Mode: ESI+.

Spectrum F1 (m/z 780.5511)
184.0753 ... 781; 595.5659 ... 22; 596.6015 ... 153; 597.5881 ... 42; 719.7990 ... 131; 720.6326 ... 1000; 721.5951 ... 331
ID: Tentative composition C44H79NO8P+. This scan alone may not settle the call. Much of the strong signal is not assigned to this ion. RT = 17.2 min

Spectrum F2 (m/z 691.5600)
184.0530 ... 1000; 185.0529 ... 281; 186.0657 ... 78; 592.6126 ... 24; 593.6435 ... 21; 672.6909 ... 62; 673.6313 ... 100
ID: Likely inorganic or metal-containing ion. This scan alone may not settle the call. Confidence 0.53. RT = 17.2 min

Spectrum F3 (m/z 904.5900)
164.8391 ... 115; 173.1535 ... 154 "C10H21O2+"; 184.0729 ... 441 "C5H15NO4P+"; 227.7477 ... 115; 245.8602 ... 119; 282.0418 ... 232; 340.0418 ... 103 "C10H15NO10P+"; 502.3253 ... 509; 526.3257 ... 631; 546.3978 ... 106 "C29H56NO8+"; 600.2974 ... 554; 623.4985 ... 574 "C34H72O7P+"; 651.5577 ... 136 "C43H73NO3+•"; 699.4836 ... 132 "C38H70NO8P+•"; 738.7800 ... 125; 785.4427 ... 357; 844.5142 ... 1000
ID: Tentative composition C47H87NO13P+. This scan alone may not settle the call. Confidence 0.70. RT = 17.2 min

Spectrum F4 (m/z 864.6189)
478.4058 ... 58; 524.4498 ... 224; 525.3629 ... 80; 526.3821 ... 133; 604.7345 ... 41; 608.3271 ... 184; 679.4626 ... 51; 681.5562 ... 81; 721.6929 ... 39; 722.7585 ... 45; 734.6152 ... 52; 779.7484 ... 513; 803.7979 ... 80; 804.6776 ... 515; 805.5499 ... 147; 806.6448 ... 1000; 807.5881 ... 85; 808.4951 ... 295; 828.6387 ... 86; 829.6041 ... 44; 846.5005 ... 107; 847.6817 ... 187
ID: Tentative composition C46H90NO11S+. This scan alone may not settle the call. RT = 17.4 min

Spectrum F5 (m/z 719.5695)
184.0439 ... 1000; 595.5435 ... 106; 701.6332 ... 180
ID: Tentative composition C39H80N2O7P+. This scan alone may not settle the call. RT = 17.5 min

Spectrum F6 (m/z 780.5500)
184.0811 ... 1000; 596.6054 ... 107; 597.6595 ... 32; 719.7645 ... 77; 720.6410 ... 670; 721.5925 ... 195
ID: Tentative composition C44H79NO8P+. This scan alone may not settle the call. RT = 17.6 min

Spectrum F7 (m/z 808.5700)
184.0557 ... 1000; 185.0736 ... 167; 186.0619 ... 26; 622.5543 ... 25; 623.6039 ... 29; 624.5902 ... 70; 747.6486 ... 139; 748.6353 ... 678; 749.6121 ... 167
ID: Tentative composition C46H81NO8P+. The selected precursor is its M+2 isotope peak. RT = 17.8 min

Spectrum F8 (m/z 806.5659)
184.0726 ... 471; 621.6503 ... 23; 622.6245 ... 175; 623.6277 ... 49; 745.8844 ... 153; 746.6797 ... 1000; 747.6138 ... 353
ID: Tentative composition C46H81NO8P+. Much of the strong signal is not assigned to this ion. RT = 17.8 min

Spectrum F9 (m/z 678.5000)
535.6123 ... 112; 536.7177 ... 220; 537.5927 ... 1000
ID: Likely inorganic or metal-containing ion. Confidence 0.65. RT = 18.1 min

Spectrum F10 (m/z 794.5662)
184.0120 ... 1000; 610.5376 ... 54 "C37H72NO5+"; 611.5645 ... 23; 733.6752 ... 45; 734.5547 ... 399; 735.5362 ... 225; 794.5660 ... 33 "C45H81NO8P+ precursor"
ID: Tentative composition C45H81NO8P+. Class: Glycerophospholipids. This scan alone may not settle the call. Confidence 0.83. RT = 18.2 min

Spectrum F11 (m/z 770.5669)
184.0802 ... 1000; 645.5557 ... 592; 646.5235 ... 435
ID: Composition C43H81NO8P+; not identified further. RT = 18.2 min

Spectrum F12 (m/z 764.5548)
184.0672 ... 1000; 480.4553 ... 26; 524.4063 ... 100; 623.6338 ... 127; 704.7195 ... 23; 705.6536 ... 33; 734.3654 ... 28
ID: Tentative composition C44H79NO7P+. Much of the strong signal is not assigned to this ion. RT = 18.5 min

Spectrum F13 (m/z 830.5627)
146.9815 ... 522 "C2H5NaO4P+"; 339.2884 ... 27; 515.2520 ... 33; 625.5176 ... 223 "C41H69O4+"; 647.4991 ... 1000; 771.4916 ... 170 "C43H73NaO8P+ loss of C3H9N"; 830.5661 ... 44 "C46H82NNaO8P+ precursor"
ID: C46H82NNaO8P+; most likely C46H82NO8P as [M+Na]+. No structure assigned. Class: Glycerophospholipids. Confidence 0.78. RT = 18.9 min

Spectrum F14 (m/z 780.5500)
95.0719 ... 41; 104.0239 ... 36; 108.9114 ... 35; 146.9815 ... 729 "C2H5NaO4P+"; 214.7907 ... 42; 229.0580 ... 35; 271.0155 ... 38; 306.7054 ... 40; 324.1328 ... 42 "C14H24NNaO4P+"; 328.8859 ... 44; 362.8946 ... 41; 368.0443 ... 40; 371.0216 ... 42; 521.4692 ... 39; 571.5696 ... 41; 575.5027 ... 355 "C37H67O4+"; 597.4832 ... 1000; 720.7947 ... 38; 721.4766 ... 745 "C39H71NaO8P+ loss of C3H9N"; 773.4271 ... 45; 780.5497 ... 344 "C42H80NNaO8P+ precursor"
ID: C42H80NNaO8P+; most likely C42H80NO8P as [M+Na]+. No structure assigned. Confidence 0.81. RT = 19.0 min

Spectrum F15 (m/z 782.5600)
146.9815 ... 413 "C2H5NaO4P+"; 147.9849 ... 29; 184.0729 ... 1000; 575.5015 ... 28; 576.5056 ... 173; 577.5078 ... 44; 597.4833 ... 94; 598.4880 ... 547; 599.4909 ... 168; 721.4736 ... 28; 722.4805 ... 345; 723.4837 ... 116; 782.5583 ... 106 "C42H82NNaO8P+ precursor"
ID: Tentative composition C42H82NNaO8P+. Class: Glycerophospholipids. Confidence 0.86. RT = 19.1 min

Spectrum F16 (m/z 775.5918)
146.9815 ... 1000; 184.0730 ... 45 "C5H15NO4P+"; 225.2208 ... 24; 272.2960 ... 27; 427.2209 ... 22; 474.2961 ... 59 "C24H45NO6P+"; 570.5459 ... 529; 592.5276 ... 761 "C37H70NO4+"; 716.5199 ... 214 "C39H75NO8P+ loss of C3H9N"; 775.5934 ... 83 "C42H84N2O8P+ precursor"
ID: Tentative composition C42H84N2O8P+. This scan alone may not settle the call. Confidence 0.72. RT = 19.4 min

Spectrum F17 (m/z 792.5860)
184.1083 ... 1000 "C6H19NO3P+"; 651.6472 ... 78; 732.6367 ... 379; 733.6357 ... 186
ID: Probably PC O-38:6, C46H82NO7P, as [M+H]+. This scan alone may not settle the call. Confidence 0.79. RT = 19.5 min

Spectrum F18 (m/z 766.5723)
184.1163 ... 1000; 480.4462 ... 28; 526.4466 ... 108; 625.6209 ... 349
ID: Tentative composition C44H81NO7P+. Much of the strong signal is not assigned to this ion. RT = 19.7 min

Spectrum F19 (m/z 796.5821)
184.0869 ... 1000 "C13H12O+•"; 655.5912 ... 62; 673.6769 ... 23; 736.6042 ... 103; 737.6124 ... 47; 753.5706 ... 230
ID: Tentative composition C45H83NO8P+. This scan alone may not settle the call. Confidence 0.74. RT = 19.9 min

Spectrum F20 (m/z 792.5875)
184.0594 ... 1000 "C8H10NO4+"; 526.3907 ... 95; 651.7443 ... 32; 731.5882 ... 52; 732.6126 ... 609; 733.5881 ... 177 "C45H82O5P+ loss of CHNO2"
ID: Tentative composition C46H83NO7P+. Class: Glycerophospholipids. Confidence 0.81. RT = 20.0 min

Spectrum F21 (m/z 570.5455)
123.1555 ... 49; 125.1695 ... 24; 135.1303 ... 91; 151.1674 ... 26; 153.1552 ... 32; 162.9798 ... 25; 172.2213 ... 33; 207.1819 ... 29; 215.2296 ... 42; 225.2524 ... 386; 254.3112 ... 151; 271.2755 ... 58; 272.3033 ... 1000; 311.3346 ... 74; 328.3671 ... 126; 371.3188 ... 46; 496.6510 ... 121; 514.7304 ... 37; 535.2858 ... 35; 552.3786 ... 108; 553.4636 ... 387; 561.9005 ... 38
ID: Tentative composition C35H72NO4+. This scan alone may not settle the call. RT = 20.0 min

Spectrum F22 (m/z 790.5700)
146.9817 ... 204 "C2H5NaO4P+"; 585.5232 ... 173 "C39H69O3+"; 586.5269 ... 35; 607.5056 ... 424; 608.5088 ... 88; 731.4974 ... 1000 "C41H73NaO7P+ loss of C3H9N"; 732.5014 ... 219; 790.5715 ... 142 "C44H82NNaO7P+ precursor"
ID: C44H82NNaO7P+; most likely C44H82NO7P as [M+Na]+. No structure assigned. Class: Glycerophospholipids. Confidence 0.74. RT = 20.0 min

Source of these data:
Acquired on: LTQ Velos ETD
Method: LC-MS/MS lipidomics, positive mode
Run type: pooled QC
Project: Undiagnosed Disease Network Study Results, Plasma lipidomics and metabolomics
